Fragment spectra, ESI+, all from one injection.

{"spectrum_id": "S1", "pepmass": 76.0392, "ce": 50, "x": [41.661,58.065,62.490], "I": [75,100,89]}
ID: Ion formula C2H6NO2+; adduct and structure open. This scan alone may not settle the call. Much of the strong signal is not assigned to this ion. Eluted at 371 s.

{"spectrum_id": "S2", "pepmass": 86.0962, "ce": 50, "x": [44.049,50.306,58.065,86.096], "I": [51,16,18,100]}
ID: Ion formula C5H12N+; adduct and structure open. May be an in-source fragment. Eluted at 373 s.
Peaks: m/z 86.096 precursor | m/z 58.065 C3H8N+ loss of C2H4 | m/z 44.049 C2H6N+ loss of C3H6

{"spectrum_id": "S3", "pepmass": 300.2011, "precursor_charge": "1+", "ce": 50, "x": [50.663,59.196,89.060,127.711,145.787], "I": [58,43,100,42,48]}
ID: Tentative composition C12H30NO7+. This scan alone may not settle the call. Much of the strong signal is not assigned to this ion. Eluted at 379 s.

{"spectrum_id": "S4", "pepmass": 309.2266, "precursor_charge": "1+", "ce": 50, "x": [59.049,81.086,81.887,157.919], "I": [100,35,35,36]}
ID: Tentatively PPG (5), CC(O)COC(C)COC(C)COC(C)COC(C)CO or a related isomer (C15H32O6, [M+H]+). Much of the strong signal is not assigned to this ion. Eluted at 379 s.

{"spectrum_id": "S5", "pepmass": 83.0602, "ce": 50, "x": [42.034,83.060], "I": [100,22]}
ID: Ion formula C4H7N2+; adduct and structure open. This scan alone may not settle the call. Eluted at 376 s.
Peaks: m/z 83.060 precursor | m/z 42.034 C2H4N+ loss of C2H3N

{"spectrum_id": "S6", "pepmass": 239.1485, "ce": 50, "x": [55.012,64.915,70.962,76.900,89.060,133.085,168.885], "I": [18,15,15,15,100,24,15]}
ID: Tentatively pentaethylene glycol, OCCOCCOCCOCCOCCO (C10H22O6, [M+H]+). Eluted at 375 s.
Structure candidates for C10H22O6 [M+H]+, most likely first: pentaethylene glycol, OCCOCCOCCOCCOCCO, p=0.69 | not listed, p=0.31
Peaks: m/z 133.085 C6H13O3+ | m/z 89.060 C4H9O2+

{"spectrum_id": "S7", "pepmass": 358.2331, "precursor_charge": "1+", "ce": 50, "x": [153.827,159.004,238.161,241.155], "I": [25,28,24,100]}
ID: Tentative composition C17H32N3O5+. This scan alone may not settle the call. Eluted at 370 s.
Peaks: m/z 241.155 C12H21N2O3+ | m/z 159.004 C4H3N2O5+

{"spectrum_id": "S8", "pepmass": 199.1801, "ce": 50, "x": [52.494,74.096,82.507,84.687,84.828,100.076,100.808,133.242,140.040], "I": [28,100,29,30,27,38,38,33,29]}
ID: Likely formula C11H22N2O ([M+H]+, ion C11H23N2O+). Much of the strong signal is not assigned to this ion. Eluted at 377 s.

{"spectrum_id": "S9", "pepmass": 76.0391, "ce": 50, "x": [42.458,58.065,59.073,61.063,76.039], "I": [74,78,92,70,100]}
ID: Tentative composition C2H6NO2+. Much of the strong signal is not assigned to this ion. Eluted at 377 s.

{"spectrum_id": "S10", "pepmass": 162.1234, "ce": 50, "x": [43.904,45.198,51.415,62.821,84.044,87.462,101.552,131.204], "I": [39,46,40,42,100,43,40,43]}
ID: Ion formula C6H16N3O2+; adduct and structure open. This scan alone may not settle the call. Much of the strong signal is not assigned to this ion. Eluted at 371 s.

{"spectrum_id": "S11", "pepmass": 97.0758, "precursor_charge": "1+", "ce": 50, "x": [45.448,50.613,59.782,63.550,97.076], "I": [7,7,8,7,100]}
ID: Ion formula C5H9N2+; adduct and structure open. This scan alone may not settle the call. Eluted at 377 s.

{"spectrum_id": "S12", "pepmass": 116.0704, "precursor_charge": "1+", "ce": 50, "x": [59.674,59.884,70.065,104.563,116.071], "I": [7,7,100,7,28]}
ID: Likely Proline, O=C(O)C1CCCN1 (C5H9NO2, [M+H]+). This scan alone may not settle the call. Eluted at 375 s.
Structure candidates for C5H9NO2 [M+H]+, most likely first: Proline, O=C(O)C1CCCN1, p=0.89 | not listed, p=0.11
Peaks: m/z 116.071 precursor | m/z 70.065 C4H8N+ pyrrolinium (proline/pyrrolidine immonium)

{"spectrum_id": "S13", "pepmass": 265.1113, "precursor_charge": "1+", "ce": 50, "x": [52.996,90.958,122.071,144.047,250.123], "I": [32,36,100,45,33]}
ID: Tentative composition C12H17N4OS+. Likely class: Diazines. Eluted at 379 s.
Peaks: m/z 144.047 C6H10NOS+ | m/z 122.071 C6H8N3+

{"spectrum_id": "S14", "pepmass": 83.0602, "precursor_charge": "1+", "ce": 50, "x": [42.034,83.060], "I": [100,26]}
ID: Ion formula C4H7N2+; adduct and structure open. This scan alone may not settle the call. Eluted at 371 s.
Peaks: m/z 83.060 precursor | m/z 42.034 C2H4N+ loss of C2H3N

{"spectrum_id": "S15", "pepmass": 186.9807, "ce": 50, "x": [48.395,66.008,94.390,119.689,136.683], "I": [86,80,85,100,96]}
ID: Likely inorganic or metal-containing ion. This scan alone may not settle the call. Eluted at 377 s.

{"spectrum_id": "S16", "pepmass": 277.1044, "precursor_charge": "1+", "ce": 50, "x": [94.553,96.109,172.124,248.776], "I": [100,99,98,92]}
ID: Tentative composition C10H22KO6+. This ion alone may not settle the call. Much of the strong signal is not assigned to this ion. Eluted at 373 s.

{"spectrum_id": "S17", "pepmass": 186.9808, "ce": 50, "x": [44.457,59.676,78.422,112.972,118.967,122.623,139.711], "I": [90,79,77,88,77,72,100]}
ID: Likely inorganic or metal-containing ion. This scan alone may not settle the call. Eluted at 370 s.

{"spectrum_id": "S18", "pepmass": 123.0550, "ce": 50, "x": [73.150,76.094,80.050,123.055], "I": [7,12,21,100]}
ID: Likely formula C6H6N2O ([M+H]+, ion C6H7N2O+). This scan alone may not settle the call. Eluted at 372 s.
Structure candidates for C6H6N2O [M+H]+, most likely first: Nicotinamide, NC(=O)c1cccnc1, p=0.39 | Isonicotinamide, NC(=O)c1ccncc1, p=0.07 | 4H-pyrrolo[1,2-e][1,2,5]oxadiazine, C1=NOc2cccn2C1, p=0.04 | not listed, p=0.50
Peaks: m/z 123.055 precursor | m/z 80.050 C5H6N+ loss of HNCO

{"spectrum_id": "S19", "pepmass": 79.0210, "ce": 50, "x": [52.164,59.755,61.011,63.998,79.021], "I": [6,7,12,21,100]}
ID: C2H6OS, seen as [M+H]+; assigned to Dimethyl sulfoxide, C[S+](C)[O-]. Eluted at 375 s.
Structure candidates for C2H6OS [M+H]+, most likely first: Dimethyl sulfoxide, C[S+](C)[O-], p=0.90 | not listed, p=0.10
Peaks: m/z 79.021 precursor | m/z 61.011 C2H5S+ loss of H2O

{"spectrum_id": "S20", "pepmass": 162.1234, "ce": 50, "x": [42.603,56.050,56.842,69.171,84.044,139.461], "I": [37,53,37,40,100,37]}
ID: Ion formula C6H16N3O2+; adduct and structure open. Eluted at 376 s.
Peaks: m/z 84.044 C4H6NO+ loss of C2H10N2O | m/z 56.050 C3H6N+

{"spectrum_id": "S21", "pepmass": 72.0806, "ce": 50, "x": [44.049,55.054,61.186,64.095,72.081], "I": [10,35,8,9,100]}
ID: Likely formula C4H9N ([M+H]+, ion C4H10N+). Eluted at 375 s.
Structure candidates for C4H9N [M+H]+, most likely first: Pyrrolidine, C1CCNC1, p=0.18 | N-methylprop-1-en-2-amine, C=C(C)NC, p=0.04 | but-1-en-2-amine, C=C(N)CC, p=0.03 | not listed, p=0.75
Peaks: m/z 72.081 precursor | m/z 55.054 C4H7+ loss of NH3 | m/z 44.049 C2H6N+ loss of C2H4

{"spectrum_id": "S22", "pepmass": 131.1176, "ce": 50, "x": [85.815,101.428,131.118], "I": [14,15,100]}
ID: Ion formula C6H15N2O+; adduct and structure open. This scan alone may not settle the call. Eluted at 379 s.

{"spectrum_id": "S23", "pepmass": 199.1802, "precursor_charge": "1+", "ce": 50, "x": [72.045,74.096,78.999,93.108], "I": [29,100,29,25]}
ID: Likely formula C11H22N2O ([M+H]+, ion C11H23N2O+). Likely class: Organic carbonic acids and derivatives. Eluted at 372 s.
Structure candidates for C11H22N2O [M+H]+, most likely first: 3-cyclohexyl-1,1-diethylurea, CCN(CC)C(=O)NC1CCCCC1, p=0.10 | Cycluron, CN(C)C(=O)NC1CCCCCCC1, p=0.04 | not listed, p=0.86
Peaks: m/z 74.096 C4H12N+ | m/z 72.045 C3H6NO+

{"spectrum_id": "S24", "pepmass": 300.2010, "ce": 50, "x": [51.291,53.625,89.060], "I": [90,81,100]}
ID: Tentative composition C12H30NO7+. This scan alone may not settle the call. Much of the strong signal is not assigned to this ion. Eluted at 374 s.

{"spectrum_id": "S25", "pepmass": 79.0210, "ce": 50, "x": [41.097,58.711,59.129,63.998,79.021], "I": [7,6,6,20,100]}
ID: Likely Dimethyl sulfoxide, C[S+](C)[O-] (C2H6OS, [M+H]+). This scan alone may not settle the call. Eluted at 379 s.
Structure candidates for C2H6OS [M+H]+, most likely first: Dimethyl sulfoxide, C[S+](C)[O-], p=0.84 | not listed, p=0.16

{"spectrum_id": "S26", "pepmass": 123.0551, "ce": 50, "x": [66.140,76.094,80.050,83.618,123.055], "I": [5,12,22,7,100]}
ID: Ion formula C6H7N2O+; adduct and structure open. This scan alone may not settle the call. Eluted at 378 s.

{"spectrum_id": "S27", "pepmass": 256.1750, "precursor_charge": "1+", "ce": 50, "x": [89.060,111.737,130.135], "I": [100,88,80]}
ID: Ion formula C10H26NO6+; adduct and structure open. This ion alone may not settle the call. Eluted at 375 s.
Peaks: m/z 89.060 C4H9O2+

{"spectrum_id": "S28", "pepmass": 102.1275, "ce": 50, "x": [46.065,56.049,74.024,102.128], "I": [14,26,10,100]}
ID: Likely formula C6H15N ([M+H]+, ion C6H16N+). Eluted at 377 s.

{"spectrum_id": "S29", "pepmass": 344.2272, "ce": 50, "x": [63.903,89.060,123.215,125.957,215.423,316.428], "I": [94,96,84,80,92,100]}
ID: Tentative composition C14H34NO8+. Much of the strong signal is not assigned to this ion. Eluted at 374 s.

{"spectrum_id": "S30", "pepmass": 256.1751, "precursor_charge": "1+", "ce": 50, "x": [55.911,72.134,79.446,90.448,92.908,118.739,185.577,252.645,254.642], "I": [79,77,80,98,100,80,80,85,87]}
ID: Ion formula C10H26NO6+; adduct and structure open. This ion alone may not settle the call. Much of the strong signal is not assigned to this ion. Eluted at 379 s.

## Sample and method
Species: Homo sapiens (uninfected)
Acquired on: Thermo Orbitrap Exploris 240
Time: 12 h
Health: uninfected
Treatment: vehicle (DMSO)
Material: red blood cells
Sample: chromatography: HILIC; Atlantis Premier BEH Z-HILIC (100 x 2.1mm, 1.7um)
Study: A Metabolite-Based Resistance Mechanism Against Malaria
